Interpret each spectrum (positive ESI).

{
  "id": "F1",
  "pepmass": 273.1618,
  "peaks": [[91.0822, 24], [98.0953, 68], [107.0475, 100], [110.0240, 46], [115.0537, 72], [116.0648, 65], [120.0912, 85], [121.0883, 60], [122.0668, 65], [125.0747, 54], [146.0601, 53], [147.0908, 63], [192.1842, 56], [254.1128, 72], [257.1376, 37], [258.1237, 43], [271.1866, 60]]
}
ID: Candidate ion formulas, none certain: C16H21N2O2+ (score 0.17, explains 55%). Low-mass fragments fit 98.0953 C6H12N+. Eluted at 9.1 min.

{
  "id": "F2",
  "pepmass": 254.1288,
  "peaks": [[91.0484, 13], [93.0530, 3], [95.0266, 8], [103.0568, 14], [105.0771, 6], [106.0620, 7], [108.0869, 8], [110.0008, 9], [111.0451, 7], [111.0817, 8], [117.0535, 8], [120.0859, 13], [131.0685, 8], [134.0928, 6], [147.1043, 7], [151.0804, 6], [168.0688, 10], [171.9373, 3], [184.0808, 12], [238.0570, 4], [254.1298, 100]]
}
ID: Low-mass fragments fit 111.0817 C7H11O+. Eluted at 9.3 min.

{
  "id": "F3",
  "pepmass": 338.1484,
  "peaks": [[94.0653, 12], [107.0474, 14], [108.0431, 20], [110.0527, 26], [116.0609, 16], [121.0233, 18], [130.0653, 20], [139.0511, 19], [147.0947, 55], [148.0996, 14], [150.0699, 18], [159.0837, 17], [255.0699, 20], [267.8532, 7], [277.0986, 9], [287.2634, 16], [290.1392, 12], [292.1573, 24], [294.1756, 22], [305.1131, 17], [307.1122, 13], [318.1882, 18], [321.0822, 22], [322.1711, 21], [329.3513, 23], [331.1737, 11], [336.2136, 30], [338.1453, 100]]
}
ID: Tentative composition C17H21N3NaO3+. This ion alone may not settle the call. Eluted at 9.6 min.

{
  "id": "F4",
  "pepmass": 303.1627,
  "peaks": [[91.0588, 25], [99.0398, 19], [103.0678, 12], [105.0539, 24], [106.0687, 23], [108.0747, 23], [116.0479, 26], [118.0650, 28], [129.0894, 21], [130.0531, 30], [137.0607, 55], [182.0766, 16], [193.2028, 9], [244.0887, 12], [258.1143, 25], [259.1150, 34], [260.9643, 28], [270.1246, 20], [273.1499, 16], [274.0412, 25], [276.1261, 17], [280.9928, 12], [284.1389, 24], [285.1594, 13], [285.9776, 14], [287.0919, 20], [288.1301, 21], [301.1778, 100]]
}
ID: Losses from the precursor: CH2O to 273.1499, C3H9N to 244.0887. Low-mass fragments fit 118.0650 C8H8N+. Eluted at 9.6 min.

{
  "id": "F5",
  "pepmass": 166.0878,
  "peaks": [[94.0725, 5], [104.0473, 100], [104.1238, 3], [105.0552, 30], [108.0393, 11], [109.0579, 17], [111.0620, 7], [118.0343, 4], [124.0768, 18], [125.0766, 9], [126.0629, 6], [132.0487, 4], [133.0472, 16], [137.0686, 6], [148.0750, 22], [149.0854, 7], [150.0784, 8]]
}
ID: Ion C9H12NO2+, likely [M+H]+ of C9H11NO2; structure open. Confidence 0.82. Eluted at 9.6 min.
Possible structures for C9H11NO2 [M+H]+ (probability): 2-(Dimethylamino)benzoic acid, CN(C)c1ccccc1C(=O)O, p=0.24; other, p=0.76
Peaks: 148.0750: C9H10NO+; 124.0768: C7H10NO+; 104.0473: C7H6N+

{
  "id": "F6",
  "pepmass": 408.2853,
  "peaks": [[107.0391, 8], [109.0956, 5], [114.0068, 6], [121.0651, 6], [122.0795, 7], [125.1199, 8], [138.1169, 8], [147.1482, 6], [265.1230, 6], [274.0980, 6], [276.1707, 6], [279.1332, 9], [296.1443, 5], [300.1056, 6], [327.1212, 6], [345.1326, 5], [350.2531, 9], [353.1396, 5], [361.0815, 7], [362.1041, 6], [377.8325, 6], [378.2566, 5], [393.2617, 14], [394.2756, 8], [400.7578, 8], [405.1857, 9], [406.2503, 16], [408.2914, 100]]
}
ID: Low-mass fragments fit 147.1482 C7H19N2O+, 122.0795 C4H12NO3+. Eluted at 9.7 min.

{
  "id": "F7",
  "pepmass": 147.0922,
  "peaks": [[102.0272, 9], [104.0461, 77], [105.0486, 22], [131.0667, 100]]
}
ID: Tentative composition C9H11N2+. Some main peaks are unassigned, so the spectrum may be mixed. Eluted at 9.7 min.

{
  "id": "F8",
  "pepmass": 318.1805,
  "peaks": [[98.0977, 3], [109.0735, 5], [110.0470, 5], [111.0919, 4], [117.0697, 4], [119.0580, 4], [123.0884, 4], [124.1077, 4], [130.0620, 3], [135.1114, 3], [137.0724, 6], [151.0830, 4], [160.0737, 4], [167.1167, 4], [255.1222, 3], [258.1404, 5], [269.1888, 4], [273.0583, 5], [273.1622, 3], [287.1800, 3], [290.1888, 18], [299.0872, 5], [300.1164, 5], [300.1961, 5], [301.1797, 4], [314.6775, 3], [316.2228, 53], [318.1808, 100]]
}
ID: Low-mass fragments fit 111.0919 C6H11N2+, 98.0977 C6H12N+. Eluted at 9.8 min.

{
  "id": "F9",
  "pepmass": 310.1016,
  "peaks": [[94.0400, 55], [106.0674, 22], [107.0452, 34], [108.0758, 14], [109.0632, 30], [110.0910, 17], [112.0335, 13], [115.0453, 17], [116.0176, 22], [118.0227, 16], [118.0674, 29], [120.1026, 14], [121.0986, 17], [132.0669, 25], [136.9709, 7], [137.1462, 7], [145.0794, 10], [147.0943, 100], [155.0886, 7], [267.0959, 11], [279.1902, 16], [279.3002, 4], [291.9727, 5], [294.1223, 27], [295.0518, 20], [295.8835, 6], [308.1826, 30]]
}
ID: Losses from the precursor: HNCO to 267.0959. Low-mass fragments fit 120.1026 C5H14NO2+. Eluted at 9.9 min.

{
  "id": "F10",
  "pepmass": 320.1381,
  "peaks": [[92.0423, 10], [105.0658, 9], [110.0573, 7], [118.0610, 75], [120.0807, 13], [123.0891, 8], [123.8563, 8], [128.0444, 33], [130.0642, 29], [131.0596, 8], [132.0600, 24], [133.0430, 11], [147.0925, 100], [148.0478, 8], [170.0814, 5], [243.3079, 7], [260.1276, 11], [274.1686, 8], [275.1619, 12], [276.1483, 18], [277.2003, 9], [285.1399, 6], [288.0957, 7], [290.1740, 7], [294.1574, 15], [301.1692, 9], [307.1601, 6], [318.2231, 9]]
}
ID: Losses from the precursor: CO2 to 276.1483. Low-mass fragments fit 120.0807 C8H10N+. Eluted at 10.2 min.

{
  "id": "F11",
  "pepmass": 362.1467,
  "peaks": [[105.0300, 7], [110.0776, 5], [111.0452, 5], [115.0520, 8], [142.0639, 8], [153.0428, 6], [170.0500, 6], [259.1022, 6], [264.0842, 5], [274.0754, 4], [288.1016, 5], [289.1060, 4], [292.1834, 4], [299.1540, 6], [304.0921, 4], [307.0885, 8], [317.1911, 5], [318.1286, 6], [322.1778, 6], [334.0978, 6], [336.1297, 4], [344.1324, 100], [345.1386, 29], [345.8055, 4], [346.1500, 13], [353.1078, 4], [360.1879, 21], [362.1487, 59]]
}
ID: Losses from the precursor: H2O to 344.1324. Low-mass fragments fit 111.0452 C6H7O2+. Eluted at 10.3 min.

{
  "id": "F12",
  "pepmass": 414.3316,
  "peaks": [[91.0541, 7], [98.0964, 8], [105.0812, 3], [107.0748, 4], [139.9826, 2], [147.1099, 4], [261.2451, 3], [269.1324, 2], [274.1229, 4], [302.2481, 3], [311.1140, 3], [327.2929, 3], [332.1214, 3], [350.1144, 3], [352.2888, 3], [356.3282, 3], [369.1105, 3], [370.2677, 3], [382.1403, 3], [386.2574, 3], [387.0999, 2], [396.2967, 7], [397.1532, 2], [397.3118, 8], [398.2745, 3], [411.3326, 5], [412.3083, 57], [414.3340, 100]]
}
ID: Tentative composition C27H44NO2+. This scan alone may not settle the call. Eluted at 10.4 min.

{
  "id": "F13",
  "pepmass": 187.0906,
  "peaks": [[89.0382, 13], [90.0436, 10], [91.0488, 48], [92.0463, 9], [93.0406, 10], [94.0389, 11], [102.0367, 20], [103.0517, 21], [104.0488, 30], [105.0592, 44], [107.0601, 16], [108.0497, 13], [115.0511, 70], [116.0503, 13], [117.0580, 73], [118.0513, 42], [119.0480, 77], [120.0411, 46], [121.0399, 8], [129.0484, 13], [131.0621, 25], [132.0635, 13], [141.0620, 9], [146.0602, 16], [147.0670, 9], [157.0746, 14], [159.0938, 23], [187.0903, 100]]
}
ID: Losses from the precursor: CO to 159.0938. Eluted at 10.4 min.

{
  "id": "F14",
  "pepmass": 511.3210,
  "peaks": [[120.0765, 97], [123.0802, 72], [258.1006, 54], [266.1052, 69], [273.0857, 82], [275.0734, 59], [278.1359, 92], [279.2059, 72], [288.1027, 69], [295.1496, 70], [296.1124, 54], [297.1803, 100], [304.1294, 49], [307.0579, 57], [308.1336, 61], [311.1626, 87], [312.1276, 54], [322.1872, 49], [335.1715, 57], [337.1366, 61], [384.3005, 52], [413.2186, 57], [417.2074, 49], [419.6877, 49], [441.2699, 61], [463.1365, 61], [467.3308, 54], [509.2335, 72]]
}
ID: Candidate ion formulas, none certain: C27H47N2O5S+ (score 0.10, explains 86%). Losses from the precursor: CO2 to 467.3308. Eluted at 10.5 min.

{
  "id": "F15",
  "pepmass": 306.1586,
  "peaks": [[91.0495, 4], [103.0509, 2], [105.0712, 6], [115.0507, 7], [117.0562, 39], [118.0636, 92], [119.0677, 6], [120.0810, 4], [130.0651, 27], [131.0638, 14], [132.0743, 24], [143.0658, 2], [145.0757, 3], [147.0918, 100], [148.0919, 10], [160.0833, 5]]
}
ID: Tentative composition C19H20N3O+. Confidence 0.59. Eluted at 10.7 min.
Peaks: 147.0918: C9H11N2+; 130.0651: C9H8N+; 120.0810: C8H10N+; 118.0636: C8H8N+; 105.0712: C8H9+

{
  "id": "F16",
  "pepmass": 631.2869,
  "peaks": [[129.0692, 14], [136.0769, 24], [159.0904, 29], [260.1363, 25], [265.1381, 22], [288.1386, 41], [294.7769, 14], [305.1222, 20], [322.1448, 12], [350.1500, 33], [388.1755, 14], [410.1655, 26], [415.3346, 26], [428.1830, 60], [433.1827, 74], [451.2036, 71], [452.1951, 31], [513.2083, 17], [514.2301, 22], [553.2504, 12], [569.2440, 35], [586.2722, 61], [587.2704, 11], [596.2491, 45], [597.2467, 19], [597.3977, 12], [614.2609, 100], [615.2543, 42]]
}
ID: Tentative composition C33H39N6O7+. Confidence 0.83. Eluted at 10.9 min.
Peaks: 615.2543: C32H35N6O7+; 614.2609: C33H36N5O7+; 597.2467: C32H33N6O6+; 596.2491: C33H34N5O6+; 569.2440: C31H33N6O5+; 553.2504: C31H33N6O4+; 288.1386: C20H18NO+; 159.0904: C10H11N2+; 136.0769: C8H10NO+; 129.0692: C10H9+

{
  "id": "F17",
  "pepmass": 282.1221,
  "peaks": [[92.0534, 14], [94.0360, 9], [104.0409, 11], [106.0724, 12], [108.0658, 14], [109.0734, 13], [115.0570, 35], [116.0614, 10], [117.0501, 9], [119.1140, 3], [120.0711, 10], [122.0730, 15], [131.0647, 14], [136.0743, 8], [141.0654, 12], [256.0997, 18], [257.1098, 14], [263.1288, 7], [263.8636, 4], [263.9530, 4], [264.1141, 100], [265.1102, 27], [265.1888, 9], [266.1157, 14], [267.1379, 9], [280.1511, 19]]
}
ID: Tentative composition C16H16N3O2+. This scan alone may not settle the call. Eluted at 11.0 min.

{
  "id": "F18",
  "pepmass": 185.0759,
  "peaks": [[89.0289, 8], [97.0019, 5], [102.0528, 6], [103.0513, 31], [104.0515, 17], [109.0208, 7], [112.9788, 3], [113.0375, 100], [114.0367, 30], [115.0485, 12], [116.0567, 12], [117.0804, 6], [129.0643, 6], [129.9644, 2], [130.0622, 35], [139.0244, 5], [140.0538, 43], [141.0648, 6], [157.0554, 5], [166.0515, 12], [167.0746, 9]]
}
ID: Losses from the precursor: CH3NO to 140.0538. Eluted at 11.1 min.

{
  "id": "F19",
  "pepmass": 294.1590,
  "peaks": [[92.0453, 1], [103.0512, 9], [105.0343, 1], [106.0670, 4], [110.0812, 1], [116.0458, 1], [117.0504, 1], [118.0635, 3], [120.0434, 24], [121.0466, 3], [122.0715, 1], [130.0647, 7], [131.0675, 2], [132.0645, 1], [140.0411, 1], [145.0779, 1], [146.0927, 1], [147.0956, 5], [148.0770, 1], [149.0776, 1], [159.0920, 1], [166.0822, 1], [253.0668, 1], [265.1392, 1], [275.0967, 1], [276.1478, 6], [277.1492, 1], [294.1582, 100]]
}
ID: Losses from the precursor: H2O to 276.1478. Low-mass fragments fit 132.0645 C5H10NO3+. Eluted at 11.2 min.

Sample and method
Organism or sample type: Bacteria (unidentified marine isolate)
Mass spectrometer: micrOTOF-Q II
Preparation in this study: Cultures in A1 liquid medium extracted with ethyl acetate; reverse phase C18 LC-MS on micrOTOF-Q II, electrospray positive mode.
Insecticidal activity class: C
Material: bacterial culture extract
Method: C18 reverse phase, ESI positive, micrOTOF-Q II
Extract: ethyl acetate
Medium: A1 liquid medium
Project: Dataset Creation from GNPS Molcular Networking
